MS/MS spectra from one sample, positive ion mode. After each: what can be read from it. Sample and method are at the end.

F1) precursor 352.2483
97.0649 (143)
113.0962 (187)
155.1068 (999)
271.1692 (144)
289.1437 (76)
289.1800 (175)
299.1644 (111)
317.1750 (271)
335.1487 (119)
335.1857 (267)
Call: Tentative composition C20H34NO4+. Estimated probability 0.69. RT = 8.1 min.
Fragment ions: 97.0649 = C6H9O+; 113.0962 = C7H13O+; 155.1068 = C9H15O2+; 271.1692 = C18H23O2+ loss of C2H11NO2; 289.1800 = C18H25O3+ loss of C2H9NO

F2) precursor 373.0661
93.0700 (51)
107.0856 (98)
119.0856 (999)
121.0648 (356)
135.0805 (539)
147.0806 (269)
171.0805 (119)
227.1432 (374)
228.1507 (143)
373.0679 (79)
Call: Small ions: 135.0805 C9H11O+, 121.0648 C8H9O+, 119.0856 C9H11+, 107.0856 C8H11+, 93.0700 C7H9+. RT = 8.2 min

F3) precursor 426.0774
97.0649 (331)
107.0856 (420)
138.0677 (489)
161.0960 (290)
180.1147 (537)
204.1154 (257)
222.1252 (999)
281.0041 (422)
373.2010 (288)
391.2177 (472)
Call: Ranked ion formulas (unconfirmed): C12H22NNaO12P+ (score 0.72, explains 77%); C19H21ClNO6S+ (score 0.09, explains 77%). Top candidate: [M+Na]+ of C12H22NO12P. Under C12H22NNaO12P+: fragment formulas: 281.0041 C6H11NaO9P+, 161.0960 C11H13O+, 107.0856 C8H11+, 97.0649 C6H9O+. RT = 8.2 min

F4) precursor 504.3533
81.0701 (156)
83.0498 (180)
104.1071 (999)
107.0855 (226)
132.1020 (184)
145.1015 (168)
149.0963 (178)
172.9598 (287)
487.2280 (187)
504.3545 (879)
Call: Ranked ion formulas (unconfirmed): C26H50NO8+ (score 0.57, explains 80%). Under C26H50NO8+: assigned ions: 149.0963 C10H13O+, 145.1015 C11H13+, 132.1020 C6H14NO2+, 107.0855 C8H11+, 104.1071 C5H14NO+, 83.0498 C5H7O+, 81.0701 C6H9+. RT = 8.6 min

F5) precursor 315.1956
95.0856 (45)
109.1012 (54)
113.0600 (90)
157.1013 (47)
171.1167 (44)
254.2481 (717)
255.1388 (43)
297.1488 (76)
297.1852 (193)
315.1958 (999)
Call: Composition C20H27O3+; not identified further. RT = 8.7 min

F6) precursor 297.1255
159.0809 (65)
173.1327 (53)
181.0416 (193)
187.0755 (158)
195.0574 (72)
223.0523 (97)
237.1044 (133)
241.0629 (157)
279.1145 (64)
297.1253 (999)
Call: Tentative composition C16H22ClO3+. Estimated probability 0.65. RT = 8.7 min.
Fragment ions: 159.0809 = C11H11O+; 173.1327 = C13H17+; 181.0416 = C10H10ClO+; 195.0574 = C11H12ClO+; 223.0523 = C12H12ClO2+ loss of C4H10O; 237.1044 = C14H18ClO+ loss of C2H4O2; 241.0629 = C12H14ClO3+ loss of C4H8; 279.1145 = C16H20ClO2+ loss of H2O; 297.1253 = C16H22ClO3+ (precursor)

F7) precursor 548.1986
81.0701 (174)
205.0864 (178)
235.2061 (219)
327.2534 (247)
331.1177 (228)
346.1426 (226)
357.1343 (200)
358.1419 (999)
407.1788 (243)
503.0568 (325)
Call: Mass differences fit C2H8NO4P to 407.1788. Small ions: 81.0701 C6H9+. RT = 8.7 min

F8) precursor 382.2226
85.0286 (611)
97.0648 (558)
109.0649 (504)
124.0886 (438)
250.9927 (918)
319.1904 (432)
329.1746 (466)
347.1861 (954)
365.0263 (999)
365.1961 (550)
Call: Likely formula C20H28O6 ([M+NH4]+, ion C20H32NO6+). Estimated probability 0.99. RT = 8.7 min.
Fragment ions: 85.0286 = C4H5O2+; 97.0648 = C6H9O+; 109.0649 = C7H9O+; 319.1904 = C19H27O4+ loss of CH5NO2; 329.1746 = C20H25O4+ loss of 2 H2O + NH3; 347.1861 = C20H27O5+ loss of H2O + NH3; 365.1961 = C20H29O6+ loss of NH3

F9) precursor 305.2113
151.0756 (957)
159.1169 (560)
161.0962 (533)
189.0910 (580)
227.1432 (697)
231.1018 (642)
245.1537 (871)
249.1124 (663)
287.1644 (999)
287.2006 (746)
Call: Composition C19H29O3+; not identified further. Estimated probability 1.00. RT = 8.8 min.
Fragment ions: 151.0756 = C9H11O2+; 159.1169 = C12H15+; 161.0962 = C11H13O+; 189.0910 = C12H13O2+; 227.1432 = C16H19O+ loss of C3H10O2; 245.1537 = C16H21O2+ loss of C3H8O; 287.2006 = C19H27O2+ loss of H2O

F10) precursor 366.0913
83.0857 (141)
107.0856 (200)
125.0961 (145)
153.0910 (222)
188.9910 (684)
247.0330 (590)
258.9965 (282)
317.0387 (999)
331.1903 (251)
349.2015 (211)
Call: Tentative composition C14H25BrNO5+. Estimated probability 0.56. RT = 8.8 min.
Fragment ions: 83.0857 = C6H11+; 107.0856 = C8H11+; 125.0961 = C8H13O+; 153.0910 = C9H13O2+; 188.9910 = C7H10BrO+; 247.0330 = C10H16BrO2+; 317.0387 = C13H18BrO4+ loss of CH7NO

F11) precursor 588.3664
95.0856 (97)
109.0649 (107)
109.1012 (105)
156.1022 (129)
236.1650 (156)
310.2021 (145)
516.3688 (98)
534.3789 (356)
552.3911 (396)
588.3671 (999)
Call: Mass differences fit HCl to 552.3911. Small ions: 156.1022 C8H14NO2+, 109.1012 C8H13+, 109.0649 C7H9O+, 95.0856 C7H11+. RT = 8.9 min

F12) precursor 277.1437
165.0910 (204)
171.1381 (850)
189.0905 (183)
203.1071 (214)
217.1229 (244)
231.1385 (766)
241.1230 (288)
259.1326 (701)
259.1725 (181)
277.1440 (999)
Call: Composition C16H21O4+; not identified further. Estimated probability 1.00. RT = 9.0 min.
Fragment ions: 165.0910 = C10H13O2+; 189.0905 = C12H13O2+ loss of C4H8O2; 203.1071 = C13H15O2+ loss of C3H6O2; 217.1229 = C14H17O2+ loss of C2H4O2; 231.1385 = C15H19O2+ loss of CH2O2; 241.1230 = C16H17O2+ loss of 2 H2O; 259.1326 = C16H19O3+ loss of H2O; 277.1440 = C16H21O4+ (precursor)

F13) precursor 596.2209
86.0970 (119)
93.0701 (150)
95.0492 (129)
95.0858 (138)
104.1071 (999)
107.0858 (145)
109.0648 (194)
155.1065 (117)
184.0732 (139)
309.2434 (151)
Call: Small ions: 155.1065 C9H15O2+, 109.0648 C7H9O+, 107.0858 C8H11+, 104.1071 C5H14NO+, 95.0858 C7H11+, 95.0492 C6H7O+, 93.0701 C7H9+, 86.0970 C5H12N+. Possible markers: 104.1071 (choline). RT = 9.0 min

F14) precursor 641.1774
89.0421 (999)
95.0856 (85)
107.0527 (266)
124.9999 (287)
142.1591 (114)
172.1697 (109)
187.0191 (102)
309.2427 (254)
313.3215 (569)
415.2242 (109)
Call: Small ions: 172.1697 C10H22NO+, 142.1591 C9H20N+, 95.0856 C7H11+. RT = 9.1 min

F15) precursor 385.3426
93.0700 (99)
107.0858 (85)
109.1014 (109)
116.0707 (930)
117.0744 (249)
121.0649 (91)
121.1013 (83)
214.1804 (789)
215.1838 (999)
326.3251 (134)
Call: Likely formula C22H44N2O3 ([M+H]+, ion C22H45N2O3+). A better scan would help confirm this. Estimated probability 0.88. RT = 9.1 min.
Fragment ions: 93.0700 = C7H9+; 107.0858 = C8H11+; 109.1014 = C8H13+; 116.0707 = C5H10NO2+; 121.0649 = C8H9O+; 121.1013 = C9H13+; 214.1804 = C12H24NO2+

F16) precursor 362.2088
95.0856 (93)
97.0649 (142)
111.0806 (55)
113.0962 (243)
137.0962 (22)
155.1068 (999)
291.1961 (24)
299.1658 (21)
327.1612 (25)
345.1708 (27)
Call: Small ions: 155.1068 C9H15O2+, 113.0962 C7H13O+, 111.0806 C7H11O+, 97.0649 C6H9O+, 95.0856 C7H11+. Ranked ion formulas (unconfirmed): C17H33NO5P+ (score 0.40, explains 92%). RT = 9.1 min

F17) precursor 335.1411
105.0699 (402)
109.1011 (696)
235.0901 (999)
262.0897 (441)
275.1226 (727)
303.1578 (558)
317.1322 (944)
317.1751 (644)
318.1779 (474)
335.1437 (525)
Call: Small ions: 109.1011 C8H13+, 105.0699 C8H9+. RT = 9.1 min

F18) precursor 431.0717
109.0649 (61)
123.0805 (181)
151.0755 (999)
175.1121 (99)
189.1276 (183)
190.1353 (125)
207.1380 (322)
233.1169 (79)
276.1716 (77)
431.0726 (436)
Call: Small ions: 151.0755 C9H11O2+, 123.0805 C8H11O+, 109.0649 C7H9O+. Ranked ion formulas (unconfirmed): C19H20BrN4O3+ (score 0.25, explains 96%); C16H21ClNaO10+ (score 0.14, explains 96%); C21H20O6PS+ (score 0.11, explains 96%). RT = 9.1 min

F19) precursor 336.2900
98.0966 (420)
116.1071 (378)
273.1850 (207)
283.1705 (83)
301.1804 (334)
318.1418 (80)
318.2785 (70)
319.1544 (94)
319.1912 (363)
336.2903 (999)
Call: Small ions: 116.1071 C6H14NO+, 98.0966 C6H12N+. RT = 9.2 min

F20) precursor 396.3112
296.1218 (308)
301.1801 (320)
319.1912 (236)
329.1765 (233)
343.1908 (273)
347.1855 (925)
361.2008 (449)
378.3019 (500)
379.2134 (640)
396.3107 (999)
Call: Composition C23H42NO4+; not identified further. RT = 9.2 min

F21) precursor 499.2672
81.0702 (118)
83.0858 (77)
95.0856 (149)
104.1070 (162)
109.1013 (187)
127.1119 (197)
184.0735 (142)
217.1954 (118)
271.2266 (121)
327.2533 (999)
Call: Small ions: 127.1119 C8H15O+, 109.1013 C8H13+, 104.1070 C5H14NO+, 95.0856 C7H11+, 83.0858 C6H11+, 81.0702 C6H9+. Possible markers: 104.1070 (choline). RT = 9.3 min

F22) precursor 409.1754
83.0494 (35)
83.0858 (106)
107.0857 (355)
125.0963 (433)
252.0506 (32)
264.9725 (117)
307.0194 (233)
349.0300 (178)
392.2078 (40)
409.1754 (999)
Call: Small ions: 125.0963 C8H13O+, 107.0857 C8H11+, 83.0858 C6H11+, 83.0494 C5H7O+. RT = 9.4 min

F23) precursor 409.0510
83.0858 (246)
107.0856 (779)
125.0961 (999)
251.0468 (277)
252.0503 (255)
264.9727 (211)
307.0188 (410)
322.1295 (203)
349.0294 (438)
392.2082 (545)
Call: Mass differences fit C2H4O2 to 349.0294. Small ions: 125.0961 C8H13O+, 107.0856 C8H11+, 83.0858 C6H11+. RT = 9.5 min

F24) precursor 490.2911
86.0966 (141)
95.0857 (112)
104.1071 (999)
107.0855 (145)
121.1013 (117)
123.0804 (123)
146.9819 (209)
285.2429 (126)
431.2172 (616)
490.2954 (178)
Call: Likely the lipid LPC 14:0 (C22H46NO7P, [M+Na]+). Estimated probability 0.72. RT = 9.5 min.
Fragment ions: 86.0966 = C5H12N+; 95.0857 = C7H11+; 104.1071 = C5H14NO+; 107.0855 = C8H11+; 121.1013 = C9H13+; 123.0804 = C8H11O+; 146.9819 = C2H5NaO4P+; 285.2429 = C17H33O3+; 431.2172 = C19H37NaO7P+ loss of C3H9N; 490.2954 = C22H46NNaO7P+ (precursor)

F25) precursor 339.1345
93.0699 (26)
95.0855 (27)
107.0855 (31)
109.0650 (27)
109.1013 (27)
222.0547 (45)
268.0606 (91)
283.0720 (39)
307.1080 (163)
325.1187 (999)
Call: Likely formula C19H18N2O4 ([M+H]+, ion C19H19N2O4+). Estimated probability 0.90. RT = 9.5 min.
Fragment ions: 222.0547 = C14H8NO2+; 268.0606 = C15H10NO4+ loss of C4H9N; 307.1080 = C18H15N2O3+ loss of CH4O; 325.1187 = C18H17N2O4+ loss of CH2

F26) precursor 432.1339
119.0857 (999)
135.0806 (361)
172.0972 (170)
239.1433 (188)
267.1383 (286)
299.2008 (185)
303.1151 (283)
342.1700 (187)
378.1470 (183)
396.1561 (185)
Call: Small ions: 172.0972 C8H14NO3+, 135.0806 C9H11O+, 119.0857 C9H11+. RT = 9.6 min

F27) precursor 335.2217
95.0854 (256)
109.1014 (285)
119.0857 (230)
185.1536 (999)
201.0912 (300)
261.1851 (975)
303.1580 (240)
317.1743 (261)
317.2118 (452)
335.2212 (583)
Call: Composition C20H31O4+; not identified further. A better scan would help confirm this. Estimated probability 0.98. RT = 9.6 min.
Fragment ions: 95.0854 = C7H11+; 109.1014 = C8H13+; 119.0857 = C9H11+; 185.1536 = C11H21O2+; 261.1851 = C17H25O2+ loss of C3H6O2; 317.2118 = C20H29O3+ loss of H2O; 335.2212 = C20H31O4+ (precursor)

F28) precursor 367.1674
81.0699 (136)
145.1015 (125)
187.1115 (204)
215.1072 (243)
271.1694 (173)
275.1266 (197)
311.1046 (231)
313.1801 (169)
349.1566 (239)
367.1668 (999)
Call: Mass differences fit H2O to 349.1566, C4H8 to 311.1046. Small ions: 145.1015 C11H13+, 81.0699 C6H9+. RT = 9.7 min

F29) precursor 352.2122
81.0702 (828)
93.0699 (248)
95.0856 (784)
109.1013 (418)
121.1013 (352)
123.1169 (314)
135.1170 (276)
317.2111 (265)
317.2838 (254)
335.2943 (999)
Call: Likely formula C19H26O5 ([M+NH4]+, ion C19H30NO5+). Estimated probability 0.98. RT = 9.8 min.
Fragment ions: 81.0702 = C6H9+; 93.0699 = C7H9+; 95.0856 = C7H11+; 109.1013 = C8H13+; 121.1013 = C9H13+; 123.1169 = C9H15+; 135.1170 = C10H15+

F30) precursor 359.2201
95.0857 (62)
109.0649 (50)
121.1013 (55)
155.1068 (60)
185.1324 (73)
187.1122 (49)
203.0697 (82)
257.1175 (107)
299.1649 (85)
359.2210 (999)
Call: Small ions: 155.1068 C9H15O2+, 121.1013 C9H13+, 109.0649 C7H9O+, 95.0857 C7H11+. RT = 9.9 min

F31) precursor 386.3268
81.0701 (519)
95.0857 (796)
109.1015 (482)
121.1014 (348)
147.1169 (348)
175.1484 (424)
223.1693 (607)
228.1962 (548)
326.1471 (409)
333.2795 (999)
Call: Tentative composition C22H44NO4+. Estimated probability 0.75. RT = 9.9 min.
Fragment ions: 81.0701 = C6H9+; 95.0857 = C7H11+; 109.1015 = C8H13+; 121.1014 = C9H13+; 147.1169 = C11H15+; 175.1484 = C13H19+; 228.1962 = C13H26NO2+; 333.2795 = C22H37O2+ loss of 2 H2O + NH3

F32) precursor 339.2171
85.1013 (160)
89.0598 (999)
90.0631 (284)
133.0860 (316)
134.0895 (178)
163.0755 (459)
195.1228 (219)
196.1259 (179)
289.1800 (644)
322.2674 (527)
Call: Likely formula C19H30O5 ([M+H]+, ion C19H31O5+). Estimated probability 0.84. RT = 9.9 min.
Fragment ions: 85.1013 = C6H13+; 163.0755 = C10H11O2+; 195.1228 = C8H19O5+; 289.1800 = C18H25O3+ loss of CH6O2

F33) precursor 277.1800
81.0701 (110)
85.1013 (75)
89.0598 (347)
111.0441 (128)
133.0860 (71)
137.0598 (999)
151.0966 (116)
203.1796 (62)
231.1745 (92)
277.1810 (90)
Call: Composition C17H25O3+; not identified further. A better scan would help confirm this. Estimated probability 0.98. RT = 9.9 min.
Fragment ions: 81.0701 = C6H9+; 85.1013 = C6H13+; 111.0441 = C6H7O2+; 137.0598 = C8H9O2+; 203.1796 = C15H23+ loss of C2H2O3; 231.1745 = C16H23O+ loss of CH2O2; 277.1810 = C17H25O3+ (precursor)

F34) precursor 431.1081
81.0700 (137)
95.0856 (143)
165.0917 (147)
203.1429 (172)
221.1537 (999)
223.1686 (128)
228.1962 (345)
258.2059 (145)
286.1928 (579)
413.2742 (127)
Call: Small ions: 95.0856 C7H11+, 81.0700 C6H9+. RT = 10.0 min

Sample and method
Source given for the study: Ocean Environmental Samples
MS platform: Q Exactive
Run details: method: Q Exactive LC-MS
Study: 220420 PlumesBlooms EnvMetabOrbi
Tags: Ocean
MassIVE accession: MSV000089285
